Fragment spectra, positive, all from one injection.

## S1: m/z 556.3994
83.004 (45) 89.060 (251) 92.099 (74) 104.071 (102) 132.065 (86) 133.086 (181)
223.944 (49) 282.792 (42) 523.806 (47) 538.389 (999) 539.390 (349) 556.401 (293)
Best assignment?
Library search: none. No confident formula. Small ions: 104.071 C4H10NO2+, 89.060 C4H9O2+. Commonly read as 89.060 (polyethylene glycol unit), though other structures fit. It comes off at 1317 s.

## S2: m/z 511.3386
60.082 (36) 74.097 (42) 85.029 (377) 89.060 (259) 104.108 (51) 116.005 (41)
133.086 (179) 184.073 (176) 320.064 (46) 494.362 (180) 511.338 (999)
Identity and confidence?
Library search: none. No confident formula. Small ions: 104.108 C5H14NO+, 89.060 C4H9O2+, 85.029 C4H5O2+. Commonly read as 89.060 (polyethylene glycol unit), 85.029 (the acylcarnitine marker), though other structures fit. It comes off at 1320 s.

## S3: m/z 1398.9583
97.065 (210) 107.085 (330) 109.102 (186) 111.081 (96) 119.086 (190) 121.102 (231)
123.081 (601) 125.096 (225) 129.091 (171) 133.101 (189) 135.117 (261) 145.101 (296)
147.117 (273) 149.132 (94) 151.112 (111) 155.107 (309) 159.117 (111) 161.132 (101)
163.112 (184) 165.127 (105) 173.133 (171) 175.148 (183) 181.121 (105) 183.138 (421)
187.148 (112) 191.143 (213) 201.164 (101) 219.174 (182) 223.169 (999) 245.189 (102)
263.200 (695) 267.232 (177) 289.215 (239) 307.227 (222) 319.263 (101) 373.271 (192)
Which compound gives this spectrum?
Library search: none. No confident formula. Small ions: 145.101 C11H13+, 123.081 C8H11O+, 107.085 C8H11+. It comes off at 1321 s.

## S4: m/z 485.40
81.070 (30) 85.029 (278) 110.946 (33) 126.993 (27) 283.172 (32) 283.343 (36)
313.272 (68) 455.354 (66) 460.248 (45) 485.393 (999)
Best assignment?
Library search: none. No confident formula. Small ions: 85.029 C4H5O2+, 81.070 C6H9+. It comes off at 1327 s.

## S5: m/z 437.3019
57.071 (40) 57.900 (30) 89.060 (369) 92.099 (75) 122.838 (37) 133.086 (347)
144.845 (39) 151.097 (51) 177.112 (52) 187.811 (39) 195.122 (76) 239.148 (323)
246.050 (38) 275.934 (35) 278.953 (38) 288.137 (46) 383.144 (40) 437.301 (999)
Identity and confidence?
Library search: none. No confident formula. Small ions: 89.060 C4H9O2+, 57.071 C4H9+. Commonly read as 89.060 (polyethylene glycol unit), though other structures fit. It comes off at 1327 s.

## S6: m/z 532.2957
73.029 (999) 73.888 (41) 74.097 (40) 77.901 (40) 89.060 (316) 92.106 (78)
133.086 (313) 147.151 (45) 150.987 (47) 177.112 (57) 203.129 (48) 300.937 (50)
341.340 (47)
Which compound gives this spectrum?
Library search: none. No confident formula. Small ions: 89.060 C4H9O2+, 73.029 C3H5O2+. Commonly read as 89.060 (polyethylene glycol unit), though other structures fit. It comes off at 1328 s.

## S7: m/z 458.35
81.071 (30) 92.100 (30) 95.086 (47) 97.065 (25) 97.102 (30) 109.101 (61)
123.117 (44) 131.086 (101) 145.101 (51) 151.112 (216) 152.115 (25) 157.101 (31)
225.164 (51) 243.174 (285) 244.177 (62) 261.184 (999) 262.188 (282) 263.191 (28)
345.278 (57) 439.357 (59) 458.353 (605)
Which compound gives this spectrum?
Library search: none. No confident formula. Small ions: 131.086 C10H11+, 109.101 C8H13+. It comes off at 1330 s.

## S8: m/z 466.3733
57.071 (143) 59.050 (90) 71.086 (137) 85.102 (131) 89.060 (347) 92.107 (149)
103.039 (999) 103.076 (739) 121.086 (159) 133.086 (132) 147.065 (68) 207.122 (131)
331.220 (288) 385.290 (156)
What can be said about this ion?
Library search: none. No confident formula. Small ions: 103.076 C5H11O2+, 103.039 C4H7O3+, 89.060 C4H9O2+. Commonly read as 89.060 (polyethylene glycol unit), though other structures fit. It comes off at 1331 s.

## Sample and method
Organism: Theonella swinhoei
Mass spectrometer: Q Exactive
Preparation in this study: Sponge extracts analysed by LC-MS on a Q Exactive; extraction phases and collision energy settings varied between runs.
Project: Theonella swinhoei (white chemotype)
Accession: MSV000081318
